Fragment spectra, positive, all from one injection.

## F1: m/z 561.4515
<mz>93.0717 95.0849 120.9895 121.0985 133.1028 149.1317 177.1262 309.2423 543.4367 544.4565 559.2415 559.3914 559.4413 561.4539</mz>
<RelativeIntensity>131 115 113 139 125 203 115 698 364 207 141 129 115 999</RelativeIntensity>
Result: The ion is C35H61O5+. Retention 640 s.

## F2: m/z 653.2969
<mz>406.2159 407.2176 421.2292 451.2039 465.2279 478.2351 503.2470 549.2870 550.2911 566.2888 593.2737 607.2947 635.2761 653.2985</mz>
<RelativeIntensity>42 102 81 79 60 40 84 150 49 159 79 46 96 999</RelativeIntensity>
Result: Ion C37H41N4O7+, likely [M+H]+ of C37H40N4O7; structure open. (p = 0.74). Retention 645 s.
Structure candidates for C37H40N4O7 [M+H]+, most likely first: Haplophytine, COc1c(C23CCN(C)C4(CCC(=O)N4c4c(O)cccc42)C3=O)cc2c(c1OC)N(C)C1C=CC34CCCN5CCC21C53OC(=O)C4 0.31 | other 0.69
Fragment ions: 653.2985 = C37H41N4O7+ (precursor) | 593.2737 = C35H37N4O5+ (C2H4O2 lost) | 566.2888 = C36H40NO5+ (CHN3O2 lost) | 549.2870 = C34H37N4O3+ (C3H4O4 lost) | 503.2470 = C34H33NO3+• | 451.2039 = C34H27O+ | 407.2176 = C21H31N2O6+ | 406.2159 = C29H28NO+

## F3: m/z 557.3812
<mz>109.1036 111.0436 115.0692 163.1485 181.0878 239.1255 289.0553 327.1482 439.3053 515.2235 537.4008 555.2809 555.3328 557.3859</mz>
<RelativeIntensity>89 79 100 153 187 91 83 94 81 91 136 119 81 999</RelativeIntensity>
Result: Ion formula probably C34H53O6+. A better scan would help confirm this. Retention 646 s.

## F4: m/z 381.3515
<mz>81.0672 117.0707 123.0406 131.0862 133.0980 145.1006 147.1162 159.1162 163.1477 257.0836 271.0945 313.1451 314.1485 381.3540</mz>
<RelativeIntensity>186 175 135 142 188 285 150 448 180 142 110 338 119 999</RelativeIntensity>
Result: Fragments with one fitting formula: 163.1477 C12H19+, 159.1162 C12H15+, 147.1162 C11H15+, 145.1006 C11H13+, 131.0862 C10H11+. Retention 646 s.

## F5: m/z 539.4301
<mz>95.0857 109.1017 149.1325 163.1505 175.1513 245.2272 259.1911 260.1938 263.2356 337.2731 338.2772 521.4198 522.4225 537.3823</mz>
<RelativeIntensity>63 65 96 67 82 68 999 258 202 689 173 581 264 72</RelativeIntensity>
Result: Ion formula probably C32H59O6+. Retention 649 s.
Fragment ions: 521.4198 = C32H57O5+ (H2O lost) | 337.2731 = C21H37O3+ | 259.1911 = C14H27O4+ | 245.2272 = C18H29+ | 149.1325 = C11H17+ | 109.1017 = C8H13+ | 95.0857 = C7H11+

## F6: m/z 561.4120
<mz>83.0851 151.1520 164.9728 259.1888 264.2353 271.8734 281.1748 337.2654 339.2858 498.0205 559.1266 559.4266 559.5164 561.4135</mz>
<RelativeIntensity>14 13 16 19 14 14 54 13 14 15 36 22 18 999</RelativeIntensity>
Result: The ion is C32H58NaO6+. This ion alone may not settle the call. Retention 650 s.

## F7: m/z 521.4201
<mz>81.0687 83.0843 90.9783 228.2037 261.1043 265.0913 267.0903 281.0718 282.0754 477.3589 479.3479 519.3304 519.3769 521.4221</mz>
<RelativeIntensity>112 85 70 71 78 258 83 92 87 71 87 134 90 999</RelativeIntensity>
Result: Ion formula probably C32H57O5+. A better scan would help confirm this. Retention 650 s.

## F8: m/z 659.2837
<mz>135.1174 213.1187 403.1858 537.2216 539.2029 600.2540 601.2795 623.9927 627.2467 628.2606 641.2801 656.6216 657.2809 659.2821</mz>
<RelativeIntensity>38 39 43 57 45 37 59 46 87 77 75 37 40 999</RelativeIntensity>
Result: Ion formula probably C36H44NaO10+. A better scan would help confirm this. Retention 650 s.

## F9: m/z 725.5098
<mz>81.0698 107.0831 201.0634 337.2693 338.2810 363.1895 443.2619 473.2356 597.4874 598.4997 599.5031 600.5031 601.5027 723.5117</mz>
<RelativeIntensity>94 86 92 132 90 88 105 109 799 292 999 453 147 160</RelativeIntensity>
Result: Ion C41H74O8P+, likely [M+H]+ of C41H73O8P; structure open. Likely class: Glycerophospholipids. (p = 0.75). Retention 652 s.
Structure candidates for C41H73O8P [M+H]+, most likely first: CCCCCC=CCC=CCCCCCCCC(=O)OCC(COP(=O)(O)OCC)OC(=O)CCCCCCCC=CCC=CCCCCC 0.17 | CCCC=CCC=CCCCCCCCC(=O)OCC(COP(=O)(O)OCC)OC(=O)CCCCCCCCCC=CCC=CCCCCC 0.13 | CCCCC=CCCCCCCCC(=O)OCC(COP(=O)(O)OCC)OC(=O)CCCCCCCCC=CCC=CCC=CCCCCC 0.05 | other 0.65
Fragment ions: 599.5031 = C39H67O4+ (C2H7O4P lost) | 81.0698 = C6H9+

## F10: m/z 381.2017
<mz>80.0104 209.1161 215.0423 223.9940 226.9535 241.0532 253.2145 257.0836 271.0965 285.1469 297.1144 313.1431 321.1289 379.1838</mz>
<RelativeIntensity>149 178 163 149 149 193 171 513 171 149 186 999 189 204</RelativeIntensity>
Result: Ion formula probably C22H30NaO4+. A better scan would help confirm this. Retention 653 s.

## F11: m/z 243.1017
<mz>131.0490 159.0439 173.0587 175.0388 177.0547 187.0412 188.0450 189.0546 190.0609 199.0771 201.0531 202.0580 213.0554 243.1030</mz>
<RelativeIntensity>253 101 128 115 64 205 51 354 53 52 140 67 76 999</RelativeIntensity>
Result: Precursor loses C5H8 to 175.0388. Retention 654 s.

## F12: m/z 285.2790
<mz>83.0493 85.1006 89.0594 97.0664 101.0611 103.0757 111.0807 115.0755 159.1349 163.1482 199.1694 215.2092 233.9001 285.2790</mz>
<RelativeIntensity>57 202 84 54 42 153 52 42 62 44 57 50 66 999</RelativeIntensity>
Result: The ion is C18H37O2+. Retention 655 s.

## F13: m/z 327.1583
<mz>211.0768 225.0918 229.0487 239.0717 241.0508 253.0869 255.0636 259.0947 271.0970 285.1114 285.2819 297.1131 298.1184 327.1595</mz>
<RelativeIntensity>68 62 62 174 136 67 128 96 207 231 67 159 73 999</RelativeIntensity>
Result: The ion is C20H23O4+. A better scan would help confirm this. Retention 657 s.

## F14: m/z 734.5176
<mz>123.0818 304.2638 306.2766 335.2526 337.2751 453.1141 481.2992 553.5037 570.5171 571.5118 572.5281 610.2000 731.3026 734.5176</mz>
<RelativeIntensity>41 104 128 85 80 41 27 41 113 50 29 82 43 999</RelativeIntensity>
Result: The ion is C40H73NNaO9+. This ion alone may not settle the call. Retention 657 s.

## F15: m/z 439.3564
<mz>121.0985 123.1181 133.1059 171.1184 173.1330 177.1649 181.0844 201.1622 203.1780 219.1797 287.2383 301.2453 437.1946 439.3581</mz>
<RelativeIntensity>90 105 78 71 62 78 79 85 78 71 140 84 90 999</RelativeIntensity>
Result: Ion formula probably C30H47O2+. Retention 657 s.

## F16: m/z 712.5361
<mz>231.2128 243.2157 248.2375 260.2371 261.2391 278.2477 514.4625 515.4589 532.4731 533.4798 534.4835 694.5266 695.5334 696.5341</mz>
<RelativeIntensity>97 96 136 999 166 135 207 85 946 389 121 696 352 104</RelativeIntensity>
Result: A weak lead: HexCer 34:3;O3, C40H73NO9, [M+H]+. (p = 0.57). Retention 658 s.
Fragment ions: 695.5334 = C40H73NO8+• | 694.5266 = C40H72NO8+ (H2O lost) | 533.4798 = C34H63NO3+• | 532.4731 = C34H62NO3+ (C6H12O6 lost) | 515.4589 = C38H59+ (C2H15NO9 lost) | 514.4625 = C34H60NO2+ (C6H14O7 lost) | 278.2477 = C18H32NO+ | 260.2371 = C18H30N+ | 248.2375 = C17H30N+

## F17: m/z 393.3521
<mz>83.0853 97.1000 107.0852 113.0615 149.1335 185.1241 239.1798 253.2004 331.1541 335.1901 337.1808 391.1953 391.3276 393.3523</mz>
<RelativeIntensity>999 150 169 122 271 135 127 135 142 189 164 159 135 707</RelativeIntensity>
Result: Ion formula probably C29H45+. A better scan would help confirm this. Retention 659 s.

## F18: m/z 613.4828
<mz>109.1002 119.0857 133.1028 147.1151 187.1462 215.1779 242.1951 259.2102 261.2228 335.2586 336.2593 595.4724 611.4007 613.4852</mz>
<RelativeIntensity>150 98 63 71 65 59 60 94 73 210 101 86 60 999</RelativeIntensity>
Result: Ion C39H65O5+, likely [M+H]+ of C39H64O5; structure open. Retention 659 s.

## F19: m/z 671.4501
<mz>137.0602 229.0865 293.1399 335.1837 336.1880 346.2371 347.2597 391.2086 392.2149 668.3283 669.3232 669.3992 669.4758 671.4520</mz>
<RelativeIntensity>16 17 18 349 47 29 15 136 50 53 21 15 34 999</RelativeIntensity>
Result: Ion formula probably C38H64NaO8+. A better scan would help confirm this. (p = 0.71). Retention 660 s.
Fragment ions: 671.4520 = C38H64NaO8+ (precursor) | 391.2086 = C20H32NaO6+ | 229.0865 = C14H13O3+ | 137.0602 = C8H9O2+

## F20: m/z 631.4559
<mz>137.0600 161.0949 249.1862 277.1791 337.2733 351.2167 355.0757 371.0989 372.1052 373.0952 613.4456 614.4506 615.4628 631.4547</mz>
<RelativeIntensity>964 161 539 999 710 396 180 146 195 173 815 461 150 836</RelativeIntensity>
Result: Ion formula probably C38H63O7+. (p = 0.56). Retention 662 s.
Fragment ions: 613.4456 = C38H61O6+ (H2O lost) | 351.2167 = C20H31O5+ | 337.2733 = C21H37O3+ | 277.1791 = C17H25O3+ | 137.0600 = C8H9O2+

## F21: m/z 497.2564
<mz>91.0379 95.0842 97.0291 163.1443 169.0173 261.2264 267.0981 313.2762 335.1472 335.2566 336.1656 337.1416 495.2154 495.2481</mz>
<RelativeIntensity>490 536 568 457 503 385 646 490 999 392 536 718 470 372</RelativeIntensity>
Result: Fragments with one fitting formula: 163.1443 C7H19N2O2+. Retention 663 s.

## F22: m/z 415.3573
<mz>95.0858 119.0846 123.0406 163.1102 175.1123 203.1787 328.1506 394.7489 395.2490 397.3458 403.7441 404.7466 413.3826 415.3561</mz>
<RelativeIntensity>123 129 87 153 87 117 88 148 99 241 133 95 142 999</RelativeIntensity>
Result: Ion formula probably C28H47O2+. Retention 664 s.

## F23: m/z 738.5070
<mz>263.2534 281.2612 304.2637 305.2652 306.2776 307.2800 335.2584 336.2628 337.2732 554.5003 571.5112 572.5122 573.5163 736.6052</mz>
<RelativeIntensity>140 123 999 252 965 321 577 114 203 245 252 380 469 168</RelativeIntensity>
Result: [M+H]+ of C41H72NO8P; probably LNAPE 36:5|LNAPE 18:2/N-18:3, CCC=CCC=CCC=CCCCCCCCC(=O)NCCOP(=O)(O)OCC(O)COC(=O)CCCCCCCC=CCC=CCCCCC or a near isomer. Retention 664 s.

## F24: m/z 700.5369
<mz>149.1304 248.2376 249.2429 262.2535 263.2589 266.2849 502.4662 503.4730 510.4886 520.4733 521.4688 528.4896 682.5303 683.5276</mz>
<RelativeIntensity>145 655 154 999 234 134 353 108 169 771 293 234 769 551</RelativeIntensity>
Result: Probably HexCer 33:2;O3, C39H73NO9, as [M+H]+. (p = 0.78). Retention 665 s.
Fragment ions: 528.4896 = C36H64O2+• | 520.4733 = C33H62NO3+ (C6H12O6 lost) | 510.4886 = C32H64NO3+ (C7H10O6 lost) | 266.2849 = C18H36N+ | 262.2535 = C18H32N+ | 248.2376 = C17H30N+

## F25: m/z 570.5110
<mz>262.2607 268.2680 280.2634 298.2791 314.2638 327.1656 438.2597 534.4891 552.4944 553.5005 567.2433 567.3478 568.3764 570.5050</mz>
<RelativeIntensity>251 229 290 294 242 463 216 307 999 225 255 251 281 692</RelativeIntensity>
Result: Precursor loses 2 H2O to 534.4891. Retention 665 s.

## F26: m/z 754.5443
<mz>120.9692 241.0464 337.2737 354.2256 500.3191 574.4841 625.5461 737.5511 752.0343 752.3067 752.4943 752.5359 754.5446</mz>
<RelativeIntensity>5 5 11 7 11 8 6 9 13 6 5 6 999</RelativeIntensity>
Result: Ion formula probably C40H77NNaO10+. A better scan would help confirm this. Retention 666 s.

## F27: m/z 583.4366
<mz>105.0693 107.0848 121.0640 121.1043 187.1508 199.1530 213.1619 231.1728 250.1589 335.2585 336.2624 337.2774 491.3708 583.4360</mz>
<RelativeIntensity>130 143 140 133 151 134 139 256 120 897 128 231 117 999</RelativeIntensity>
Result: Ion formula probably C37H59O5+. Retention 666 s.

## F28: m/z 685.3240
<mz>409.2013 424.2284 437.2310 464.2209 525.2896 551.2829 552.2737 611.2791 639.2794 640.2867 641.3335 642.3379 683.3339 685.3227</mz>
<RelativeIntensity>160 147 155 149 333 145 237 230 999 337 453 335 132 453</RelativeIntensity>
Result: Ion formula probably C37H49O12+. This ion alone may not settle the call. (p = 0.65). Retention 667 s.
Fragment ions: 685.3227 = C37H49O12+ (precursor) | 641.3335 = C36H49O10+ (CO2 lost) | 640.2867 = C35H44O11+• | 639.2794 = C35H43O11+ (C2H6O lost) | 552.2737 = C32H40O8+• | 551.2829 = C29H43O10+ (C8H6O2 lost) | 464.2209 = C28H32O6+• | 437.2310 = C27H33O5+ | 409.2013 = C25H29O5+

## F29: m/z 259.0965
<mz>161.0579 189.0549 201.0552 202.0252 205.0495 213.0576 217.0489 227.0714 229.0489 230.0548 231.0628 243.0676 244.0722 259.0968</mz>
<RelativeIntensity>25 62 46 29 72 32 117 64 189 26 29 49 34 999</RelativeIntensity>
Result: Ion C15H15O4+, likely [M+H]+ of C15H14O4; structure open. Likely class: Coumarins and derivatives. (p = 0.90). Retention 668 s.
Structure candidates for C15H14O4 [M+H]+, most likely first: Xanthoxyletin, COc1c2c(cc3oc(=O)ccc13)OC(C)(C)C=C2 0.24 | 5-Methoxyseselin, COc1cc2c(c3oc(=O)ccc13)C=CC(C)(C)O2 0.07 | other 0.69
Fragment ions: 259.0968 = C15H15O4+ (precursor) | 244.0722 = C14H12O4+• | 229.0489 = C13H9O4+ (C2H6 lost) | 217.0489 = C12H9O4+ (C3H6 lost) | 205.0495 = C11H9O4+ (C4H6 lost) | 202.0252 = C11H6O4+• | 201.0552 = C12H9O3+ (C3H6O lost) | 189.0549 = C11H9O3+ (C4H6O lost)

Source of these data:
Source: Citrus sinensis
MS platform: maXis 4G
Preparation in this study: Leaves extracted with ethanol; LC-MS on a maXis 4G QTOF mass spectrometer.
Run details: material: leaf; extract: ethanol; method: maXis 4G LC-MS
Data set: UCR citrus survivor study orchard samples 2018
